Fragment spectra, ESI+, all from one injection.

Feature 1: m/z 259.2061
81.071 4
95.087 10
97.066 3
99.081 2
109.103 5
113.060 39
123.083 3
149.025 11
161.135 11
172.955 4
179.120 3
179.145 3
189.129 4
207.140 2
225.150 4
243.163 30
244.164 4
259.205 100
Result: Ion formula probably C18H27O+. Possibly formed in the source. Eluted at 3.9 min.

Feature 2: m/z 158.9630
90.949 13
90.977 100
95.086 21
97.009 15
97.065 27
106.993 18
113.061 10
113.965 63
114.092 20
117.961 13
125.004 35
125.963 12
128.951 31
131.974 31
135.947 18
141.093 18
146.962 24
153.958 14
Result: Reads as inorganic or metal-containing ion. Eluted at 3.3 min.

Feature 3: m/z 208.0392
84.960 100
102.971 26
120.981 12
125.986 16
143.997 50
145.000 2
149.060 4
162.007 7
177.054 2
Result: Probably not a sample metabolite as such: calcium adduct ion, CaC7H10N3O2+. Eluted at 3.3 min.

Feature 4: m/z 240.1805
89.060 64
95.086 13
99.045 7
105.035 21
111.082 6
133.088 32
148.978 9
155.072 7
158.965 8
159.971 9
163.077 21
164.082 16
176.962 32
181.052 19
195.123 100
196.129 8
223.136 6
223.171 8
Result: C10H26NO5+; most likely C10H22O5 as [M+NH4]+. No structure assigned. Likely class: Organooxygen compounds. A better scan would help confirm this. Eluted at 3.6 min.
Possible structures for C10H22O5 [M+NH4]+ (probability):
  3,6,9,12-Tetraoxatetradecan-1-ol, CCOCCOCCOCCOCCO (35%)
  none of these (65%)
Assigned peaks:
  195.123 C8H19O5+ (C2H7N lost)
  99.045 C5H7O2+
  95.086 C7H11+
  89.060 C4H9O2+

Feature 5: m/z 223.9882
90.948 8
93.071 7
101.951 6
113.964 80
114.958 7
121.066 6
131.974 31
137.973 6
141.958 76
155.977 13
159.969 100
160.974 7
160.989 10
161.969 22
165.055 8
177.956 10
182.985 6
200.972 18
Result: Reads as inorganic or metal-containing ion. Eluted at 3.4 min.

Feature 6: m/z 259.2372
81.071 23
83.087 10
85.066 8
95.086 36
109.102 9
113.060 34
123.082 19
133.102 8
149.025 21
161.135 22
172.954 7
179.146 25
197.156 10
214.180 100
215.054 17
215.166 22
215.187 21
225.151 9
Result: Ion formula probably C14H31N2O2+. Eluted at 3.7 min.
Assigned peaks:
  214.180 C12H24NO2+ (C2H7N lost)
  133.102 C10H13+
  113.060 C6H9O2+
  109.102 C8H13+
  95.086 C7H11+
  83.087 C6H11+
  81.071 C6H9+

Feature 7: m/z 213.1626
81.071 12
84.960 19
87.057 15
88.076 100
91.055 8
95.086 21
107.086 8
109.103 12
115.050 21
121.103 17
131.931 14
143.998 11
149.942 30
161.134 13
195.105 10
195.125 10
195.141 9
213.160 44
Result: By mass alone: 95.086 C7H11+, 91.055 C7H7+. Formula: undetermined. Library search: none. Eluted at 3.9 min.

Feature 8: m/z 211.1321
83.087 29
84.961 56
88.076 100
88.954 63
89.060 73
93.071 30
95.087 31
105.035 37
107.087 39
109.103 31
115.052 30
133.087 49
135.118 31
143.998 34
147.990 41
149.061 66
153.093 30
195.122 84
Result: Ion formula probably C12H19O3+. This spectrum alone may not be enough to confirm it. Much of the strong signal is not assigned to this ion. Eluted at 3.4 min.

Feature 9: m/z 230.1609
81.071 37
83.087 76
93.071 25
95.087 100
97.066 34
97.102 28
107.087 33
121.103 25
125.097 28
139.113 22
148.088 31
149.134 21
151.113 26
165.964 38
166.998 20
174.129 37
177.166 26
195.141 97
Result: Formula: undetermined. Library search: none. Eluted at 3.8 min.

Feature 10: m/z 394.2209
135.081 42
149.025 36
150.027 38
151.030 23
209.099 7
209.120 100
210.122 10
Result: Ion formula probably C21H32NO6+. A better scan would help confirm this. Eluted at 3.5 min.
Assigned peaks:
  209.120 C15H15N+•
  135.081 C9H11O+

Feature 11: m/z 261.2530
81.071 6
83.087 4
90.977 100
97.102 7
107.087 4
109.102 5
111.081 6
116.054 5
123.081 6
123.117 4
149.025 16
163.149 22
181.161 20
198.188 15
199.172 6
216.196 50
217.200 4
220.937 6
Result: Ion formula probably C14H33N2O2+. Another ion of the same compound would help confirm this. Much of the strong signal is not assigned to this ion. Eluted at 3.4 min.

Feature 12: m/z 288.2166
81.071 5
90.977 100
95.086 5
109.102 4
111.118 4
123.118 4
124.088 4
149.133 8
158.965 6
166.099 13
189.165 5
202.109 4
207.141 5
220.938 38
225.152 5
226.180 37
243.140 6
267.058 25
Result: Ion formula probably C15H30NO4+. Much of the strong signal is not assigned to this ion. Eluted at 3.9 min.

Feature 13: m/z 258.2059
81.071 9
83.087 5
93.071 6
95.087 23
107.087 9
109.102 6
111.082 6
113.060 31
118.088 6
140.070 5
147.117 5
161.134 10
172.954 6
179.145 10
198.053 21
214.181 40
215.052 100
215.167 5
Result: Ion formula probably C14H28NO3+. Much of the strong signal is not assigned to this ion. Eluted at 3.6 min.

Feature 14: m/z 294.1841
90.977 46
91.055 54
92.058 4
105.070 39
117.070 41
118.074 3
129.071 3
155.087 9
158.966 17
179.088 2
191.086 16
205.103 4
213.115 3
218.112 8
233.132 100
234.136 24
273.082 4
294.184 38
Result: Composition C20H24NO+; not identified further. Eluted at 3.9 min.

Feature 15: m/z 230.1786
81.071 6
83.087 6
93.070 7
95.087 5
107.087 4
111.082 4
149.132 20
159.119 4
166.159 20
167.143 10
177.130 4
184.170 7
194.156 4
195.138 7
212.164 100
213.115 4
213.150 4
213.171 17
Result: Formula: undetermined. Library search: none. Eluted at 3.4 min.

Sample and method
Instrument: Orbitrap (Q-Exactive)
Study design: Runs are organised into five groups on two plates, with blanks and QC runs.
Sample: run type: blank
